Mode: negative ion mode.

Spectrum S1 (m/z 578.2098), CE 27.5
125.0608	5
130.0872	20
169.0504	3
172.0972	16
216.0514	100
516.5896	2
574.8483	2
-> By mass alone: 130.0872 C6H12NO2-.

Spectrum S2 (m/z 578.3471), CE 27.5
59.0139	9	C2H3O2-
78.9591	2
242.0807	2
279.2332	100	C18H31O2-
504.3107	50	C25H47NO7P- (loss of C3H6O2)
578.3463	2	C28H53NO9P- precursor
-> Likely the lipid LPC 18:2 (C26H50NO7P, [M+CH3COO]-). Estimated probability 0.87.

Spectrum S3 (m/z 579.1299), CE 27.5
78.9591	3
79.0187	2
135.0453	2
152.9961	5
179.0348	10	C9H7O4-
255.2334	9
256.2372	2
283.0604	3
325.0856	3
353.0821	2
369.0775	7	C23H13O5-
398.0784	7
399.0875	100	C24H15O6-
579.1307	39	C33H23O10- precursor
-> Tentative composition C33H23O10-. Estimated probability 0.81.

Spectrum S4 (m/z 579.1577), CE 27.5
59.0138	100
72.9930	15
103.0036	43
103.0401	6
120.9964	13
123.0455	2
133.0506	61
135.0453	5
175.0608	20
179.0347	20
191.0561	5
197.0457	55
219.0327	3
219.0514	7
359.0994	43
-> By mass alone: 103.0401 C4H7O3-, 103.0036 C3H3O4-, 72.9930 C2HO3-, 59.0138 C2H3O2-.

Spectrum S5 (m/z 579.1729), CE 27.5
59.0138	14	C2H3O2-
71.0137	15	C3H3O2-
72.9930	100	C2HO3-
73.0296	8	C3H5O2-
85.0294	5	C4H5O2-
89.0245	9	C3H5O3-
101.0244	18	C4H5O3-
113.0244	9	C5H5O3-
123.0452	44	C7H7O2-
135.0453	54	C8H7O2-
161.0454	12	C6H9O5-
179.0351	85	C9H7O4-
181.0509	2
197.0457	100	C9H9O5-
211.0610	7	C10H11O5-
217.1228	2
223.0620	2
275.1656	2
315.1813	12
417.1576	4	C22H25O8-
447.2248	6
579.1728	85	C27H31O14- precursor
-> Tentative composition C27H31O14-. Estimated probability 0.78.

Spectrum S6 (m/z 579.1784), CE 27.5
59.0139	8	C2H3O2-
85.0295	2
87.0087	100	C3H3O3-
103.0037	3
129.0193	19	C5H5O4-
133.0506	5	C5H9O4-
197.0460	2
219.0514	4
237.0617	58	C8H13O8-
359.0986	2
-> Tentative composition C20H35O19-. Estimated probability 0.58.

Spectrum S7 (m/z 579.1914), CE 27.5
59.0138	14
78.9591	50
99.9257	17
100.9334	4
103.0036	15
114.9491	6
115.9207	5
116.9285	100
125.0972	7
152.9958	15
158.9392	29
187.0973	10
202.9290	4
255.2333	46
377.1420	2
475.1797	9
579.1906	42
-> By mass alone: 125.0972 C8H13O-, 103.0036 C3H3O4-, 59.0138 C2H3O2-.

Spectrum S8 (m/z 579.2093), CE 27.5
59.0139	100	C2H3O2-
294.0902	3
297.0769	7	C17H13O5-
308.1056	2
309.0771	21	C18H13O5-
309.1133	10	C19H17O4-
312.1006	24	C18H16O5-•
323.0906	2
324.1010	27	C19H16O5-•
327.1240	65	C19H19O5-
339.1244	55	C20H19O5-
357.1339	7	C20H21O6-
-> [M+CH3COO]- of C26H32O11; probably Dehydrodiconiferyl alcohol 4-O-beta-D-glucopyranoside, COc1cc(C2Oc3c(OC)cc(C=CCO)cc3C2CO)ccc1OC1OC(CO)C(O)C(O)C1O or a near isomer. Class: 2-arylbenzofuran flavonoids. Estimated probability 0.80.
Possible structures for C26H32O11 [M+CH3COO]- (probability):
  36% Dehydrodiconiferyl alcohol 4-O-beta-D-glucopyranoside, COc1cc(C2Oc3c(OC)cc(C=CCO)cc3C2CO)ccc1OC1OC(CO)C(O)C(O)C1O
  10% COc1cc(C2Oc3c(OC)cc(C=CCO)cc3C2COC2OC(CO)C(O)C(O)C2O)ccc1O
  10% COc1cc(C2Oc3c(OC)cc(C=CCOC4OC(CO)C(O)C(O)C4O)cc3C2CO)ccc1O
  4% COc1cc(C2Oc3c(OC)cc(C4(O)CC4)cc3C2CO)ccc1OC1OC(CO)C(O)C(O)C1O
  40% none of these

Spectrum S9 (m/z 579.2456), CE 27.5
59.0136	11	C2H3O2-
71.0136	8	C3H3O2-
97.0295	12	C5H5O2-
101.0242	8	C4H5O3-
113.0246	12	C5H5O3-
114.0320	4
135.0451	4	C8H7O2-
188.0843	6	C12H12O2-•
190.1001	25	C12H14O2-•
203.1080	39	C13H15O2-
242.1302	10
244.1458	7
286.1226	12
296.1778	10	C20H24O2-•
304.1302	10
311.2019	20	C21H27O2-
355.1904	8	C22H27O4-
373.2016	9	C22H29O5-
399.1811	4	C23H27O6-
417.1915	8	C23H29O7-
535.2557	25	C28H39O10- (loss of CO2)
579.2417	100	C29H39O12- precursor
-> Tentative composition C29H39O12-. Estimated probability 0.84.

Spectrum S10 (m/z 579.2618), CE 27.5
78.9590	12
225.1131	3
229.8391	3
255.2337	4
277.2180	4
279.2328	4
283.2642	4
365.1253	2
419.2229	2
432.2329	34	C31H30NO-
433.2397	20
447.2561	74
457.2403	9
460.2272	33
475.2509	52
488.2244	10	C33H30NO3- (loss of CH5N3O2)
492.2556	5	C33H34NO3- (loss of CHN3O2)
503.2456	9	C32H31N4O2- (loss of C2H4O3)
519.2391	3
535.2678	3
547.2358	100	C33H31N4O4- (loss of CH4O)
579.2590	16	C34H35N4O5- precursor
-> Tentative composition C34H35N4O5-. Estimated probability 0.51.

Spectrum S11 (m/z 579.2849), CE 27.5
71.0139	4	C3H3O2-
78.9858	4	CH3O2S-
79.9573	3
80.9651	37	HO3S-
85.0294	2	C4H5O2-
87.0088	1
94.9808	9	CH3O3S-
97.0296	2	C5H5O2-
101.0242	3	C4H5O3-
106.9808	1
122.9756	2	C2H3O4S-
125.0244	4	C6H5O3-
134.9757	4	C3H3O4S-
136.9917	1
148.9914	8	C4H5O4S-
152.9865	8	C3H5O5S-
164.9864	16	C4H5O5S-
206.9966	4	C6H7O6S-
225.0075	25	C6H9O7S-
279.2342	3	C18H31O2-
299.0442	5	C9H15O9S-
579.2851	100	C27H47O11S- precursor
-> Likely the lipid SQMG 18:2 (C27H48O11S, [M-H]-). Estimated probability 0.85.

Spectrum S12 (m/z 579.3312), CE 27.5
59.0138	5	C2H3O2-
78.9590	100	O3P-
96.9695	4
116.9286	14
125.0970	10	C8H13O-
152.9960	28	C3H6O5P-
158.9390	4
187.0975	20	C9H15O4-
255.2332	72	C16H31O2-
579.3311	75	C28H52O10P- precursor
-> Likely the lipid PA 25:1;O2 (C28H53O10P, [M-H]-). Estimated probability 0.86.

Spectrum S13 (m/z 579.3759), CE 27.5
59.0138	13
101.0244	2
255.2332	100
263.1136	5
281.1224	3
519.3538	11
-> Tentative formulas, best first: C29H55O11- (93% of fragment height); C30H51N4O7- (100% of fragment height). If C29H55O11-: assigned ions: 519.3538 C27H51O9-, 263.1136 C11H19O7-, 255.2332 C16H31O2-, 59.0138 C2H3O2-. Mass differences fit C2H4O2 to 519.3538.

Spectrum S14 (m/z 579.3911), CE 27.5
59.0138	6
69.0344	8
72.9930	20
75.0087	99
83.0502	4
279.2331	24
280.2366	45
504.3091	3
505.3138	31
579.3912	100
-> By mass alone: 75.0087 C2H3O3-, 72.9930 C2HO3-, 69.0344 C4H5O-, 59.0138 C2H3O2-.

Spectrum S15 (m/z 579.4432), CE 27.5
71.0259	3
78.9591	27
152.9957	7
187.0992	5
245.0229	4
255.2337	15	C16H31O2-
277.2176	5	C18H29O2-
301.2174	100	C20H29O2-
359.3009	5
-> Tentative composition C38H59O4-. Estimated probability 0.51.
Possible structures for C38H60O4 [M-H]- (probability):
  11% CCC=CCC=CCC=CCC=CCC=CCCCC(=O)OC(C=CCC=CCCCCC)CCCCCCC(=O)O
  89% none of these

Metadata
Organism listed for the study: Coptis chinensis
Acquired on: Q Exactive
Study: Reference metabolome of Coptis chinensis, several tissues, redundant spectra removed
